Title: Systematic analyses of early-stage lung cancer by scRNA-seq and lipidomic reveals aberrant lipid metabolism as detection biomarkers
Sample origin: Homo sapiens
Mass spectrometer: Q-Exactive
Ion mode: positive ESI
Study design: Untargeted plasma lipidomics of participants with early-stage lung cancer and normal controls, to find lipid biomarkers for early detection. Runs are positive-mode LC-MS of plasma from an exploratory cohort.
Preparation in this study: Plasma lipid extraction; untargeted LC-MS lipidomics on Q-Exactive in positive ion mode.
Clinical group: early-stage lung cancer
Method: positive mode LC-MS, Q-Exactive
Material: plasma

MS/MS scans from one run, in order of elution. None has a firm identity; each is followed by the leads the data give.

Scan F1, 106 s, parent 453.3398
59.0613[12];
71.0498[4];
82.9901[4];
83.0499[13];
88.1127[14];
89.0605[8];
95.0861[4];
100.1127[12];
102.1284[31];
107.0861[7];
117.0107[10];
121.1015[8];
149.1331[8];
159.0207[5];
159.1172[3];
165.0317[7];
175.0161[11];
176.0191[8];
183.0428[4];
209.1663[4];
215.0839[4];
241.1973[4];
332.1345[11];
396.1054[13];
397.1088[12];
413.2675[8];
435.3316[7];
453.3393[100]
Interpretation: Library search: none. Formula: undetermined. Precursor loses H2O to 435.3316. Fragments with one fitting formula: 149.1331 C11H17+, 107.0861 C8H11+, 102.1284 C6H16N+, 100.1127 C6H14N+, 95.0861 C7H11+, 89.0605 C4H9O2+, 88.1127 C5H14N+, 59.0613 C2H7N2+. Possible markers: 89.0605 (polyethylene glycol unit).

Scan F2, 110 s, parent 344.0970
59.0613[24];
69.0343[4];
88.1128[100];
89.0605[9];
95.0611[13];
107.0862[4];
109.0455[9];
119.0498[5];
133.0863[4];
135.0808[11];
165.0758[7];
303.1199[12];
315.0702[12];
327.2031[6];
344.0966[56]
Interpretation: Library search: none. Formula: undetermined. Fragments with one fitting formula: 95.0611 C5H7N2+, 89.0605 C4H9O2+, 88.1128 C5H14N+, 59.0613 C2H7N2+.

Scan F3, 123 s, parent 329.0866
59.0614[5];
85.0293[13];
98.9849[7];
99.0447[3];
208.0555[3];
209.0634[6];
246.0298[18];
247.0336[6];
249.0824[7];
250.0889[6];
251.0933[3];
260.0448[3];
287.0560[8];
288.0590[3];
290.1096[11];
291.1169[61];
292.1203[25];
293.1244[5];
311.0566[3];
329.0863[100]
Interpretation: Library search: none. Formula: undetermined. Fragments with one fitting formula: 85.0293 C4H5O2+, 59.0614 C2H7N2+.

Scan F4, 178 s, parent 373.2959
59.0613[100];
67.0551[8] "C5H7+";
69.0707[18] "C5H9+";
71.0864[25] "C5H11+";
81.0707[14] "C6H9+";
83.0863[20] "C6H11+";
85.0292[10] "C4H5O2+";
88.1128[37];
95.0862[16] "C7H11+";
97.1019[16] "C7H13+";
99.0811[19] "C6H11O+";
109.1018[11] "C8H13+";
111.1175[8] "C8H15+";
123.1174[5] "C9H15+";
263.2372[5] "C18H31O+";
299.2587[24] "C18H35O3+";
355.2850[51] "C21H39O4+";
356.2881[10]
Interpretation: Composition C21H41O5+; not identified further.

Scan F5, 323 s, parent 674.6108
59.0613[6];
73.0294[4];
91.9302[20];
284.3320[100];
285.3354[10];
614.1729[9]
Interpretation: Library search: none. Candidate ion formulas, none certain: C43H80NO4+, score 0.42. Fragments with one fitting formula: 59.0613 C2H7N2+.

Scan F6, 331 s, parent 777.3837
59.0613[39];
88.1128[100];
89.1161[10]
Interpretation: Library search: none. Formula: undetermined. Fragments with one fitting formula: 88.1128 C5H14N+, 59.0613 C2H7N2+.

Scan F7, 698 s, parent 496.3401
57.0709[84] "C4H9+";
59.0613[10];
69.0708[5] "C5H9+";
71.0864[100] "C5H11+";
73.0292[7] "C3H5O2+";
85.1020[68] "C6H13+";
89.0603[8];
91.9308[36];
99.1176[6] "C7H15+";
101.0604[33] "C5H9O2+";
104.1075[7] "C5H14NO+";
111.0448[34] "C6H7O2+";
129.0553[46] "C6H9O3+";
133.0400[5];
147.0657[32] "C6H11O4+";
184.0740[18] "C5H15NO4P+";
202.2513[5];
297.2429[20] "C18H33O3+";
301.2151[4];
311.2593[8] "C19H35O3+";
315.2537[6] "C18H35O4+";
455.3150[6] "C22H48O7P+"
Interpretation: Composition C24H51NO7P+; not identified further. Likely class: Glycerophospholipids. A better scan would help confirm this.

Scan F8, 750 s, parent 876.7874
86.0973[16] "C5H12N+";
125.0005[11] "C2H6O4P+";
184.0738[100];
185.0772[5]
Interpretation: Tentatively the lipid SM 45:0;O2 (C50H103N2O6P, [M+NH4]+).

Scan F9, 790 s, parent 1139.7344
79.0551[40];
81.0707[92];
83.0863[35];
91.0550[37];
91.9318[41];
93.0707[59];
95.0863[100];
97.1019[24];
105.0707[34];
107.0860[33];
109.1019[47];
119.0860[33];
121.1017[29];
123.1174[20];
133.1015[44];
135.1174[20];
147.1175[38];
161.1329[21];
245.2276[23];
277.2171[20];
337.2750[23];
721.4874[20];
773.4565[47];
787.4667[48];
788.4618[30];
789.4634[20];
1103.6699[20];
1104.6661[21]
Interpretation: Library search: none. Formula: undetermined. Fragments with one fitting formula: 147.1175 C11H15+, 135.1174 C10H15+, 123.1174 C9H15+, 121.1017 C9H13+, 119.0860 C9H11+, 109.1019 C8H13+, 107.0860 C8H11+, 105.0707 C8H9+, 97.1019 C7H13+, 95.0863 C7H11+, 93.0707 C7H9+, 91.0550 C7H7+, 83.0863 C6H11+, 81.0707 C6H9+, 79.0551 C6H7+. Possible markers: 91.0550 (benzyl or tropylium).

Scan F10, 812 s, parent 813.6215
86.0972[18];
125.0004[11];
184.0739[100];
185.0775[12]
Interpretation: Likely the lipid PC 38:3 (C46H86NO8P, [M+H]+). What was isolated is the M+1 isotope of that ion.

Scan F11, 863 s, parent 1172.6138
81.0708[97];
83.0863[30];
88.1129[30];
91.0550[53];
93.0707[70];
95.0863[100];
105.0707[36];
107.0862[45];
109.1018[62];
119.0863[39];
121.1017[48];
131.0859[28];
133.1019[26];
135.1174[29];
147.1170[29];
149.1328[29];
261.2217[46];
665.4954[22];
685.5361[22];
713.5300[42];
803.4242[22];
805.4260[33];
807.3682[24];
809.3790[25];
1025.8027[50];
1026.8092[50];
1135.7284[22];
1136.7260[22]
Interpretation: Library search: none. Formula: undetermined. Fragments with one fitting formula: 135.1174 C10H15+, 133.1019 C10H13+, 121.1017 C9H13+, 119.0863 C9H11+, 109.1018 C8H13+, 107.0862 C8H11+, 105.0707 C8H9+, 95.0863 C7H11+, 93.0707 C7H9+, 91.0550 C7H7+, 88.1129 C5H14N+, 83.0863 C6H11+, 81.0708 C6H9+. Possible markers: 91.0550 (benzyl or tropylium).

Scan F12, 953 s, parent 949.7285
67.0551[38] "C5H7+";
69.0707[15] "C5H9+";
71.0613[27];
71.0864[13] "C5H11+";
74.0972[11];
79.0548[21] "C6H7+";
81.0707[46] "C6H9+";
83.0864[12] "C6H11+";
85.1020[13] "C6H13+";
88.1129[76];
91.0551[20] "C7H7+";
93.0707[24] "C7H9+";
95.0863[45] "C7H11+";
105.0707[16] "C8H9+";
107.0863[12] "C8H11+";
109.1019[16] "C8H13+";
119.0863[13] "C9H11+";
121.1019[10] "C9H13+";
135.1171[10] "C10H15+";
551.5051[10];
599.5021[9];
600.5079[12];
601.5140[9];
875.7078[12];
877.7173[12];
910.7610[22];
911.7534[16];
949.7300[100] "precursor"
Interpretation: Best ion formula, uncertain: C61H98NaO6+.

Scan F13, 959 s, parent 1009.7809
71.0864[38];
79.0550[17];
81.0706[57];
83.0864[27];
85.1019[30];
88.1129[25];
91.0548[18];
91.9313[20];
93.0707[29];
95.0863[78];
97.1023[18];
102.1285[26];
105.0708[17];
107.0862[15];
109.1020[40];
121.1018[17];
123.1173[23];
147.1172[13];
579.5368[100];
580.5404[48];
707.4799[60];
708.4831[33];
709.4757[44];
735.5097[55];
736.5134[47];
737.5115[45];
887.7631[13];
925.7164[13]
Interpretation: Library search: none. Formula: undetermined. Fragments with one fitting formula: 123.1173 C9H15+, 121.1018 C9H13+, 109.1020 C8H13+, 107.0862 C8H11+, 105.0708 C8H9+, 102.1285 C6H16N+, 97.1023 C7H13+, 95.0863 C7H11+, 93.0707 C7H9+, 91.0548 C7H7+, 88.1129 C5H14N+, 85.1019 C6H13+, 83.0864 C6H11+, 81.0706 C6H9+, 79.0550 C6H7+, 71.0864 C5H11+. Possible markers: 91.0548 (benzyl or tropylium).

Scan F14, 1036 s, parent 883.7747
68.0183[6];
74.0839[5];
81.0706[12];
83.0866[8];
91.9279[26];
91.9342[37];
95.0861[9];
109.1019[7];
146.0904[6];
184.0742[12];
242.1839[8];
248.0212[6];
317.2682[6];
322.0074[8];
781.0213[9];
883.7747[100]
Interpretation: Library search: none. Formula: undetermined. Fragments with one fitting formula: 109.1019 C8H13+, 95.0861 C7H11+, 83.0866 C6H11+, 81.0706 C6H9+.

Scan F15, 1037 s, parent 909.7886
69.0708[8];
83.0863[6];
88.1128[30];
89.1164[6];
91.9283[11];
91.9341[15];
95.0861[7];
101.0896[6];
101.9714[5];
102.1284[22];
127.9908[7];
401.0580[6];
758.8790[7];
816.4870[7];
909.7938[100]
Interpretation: Best ion formula, uncertain: C59H105O6+. A better scan would help confirm this.
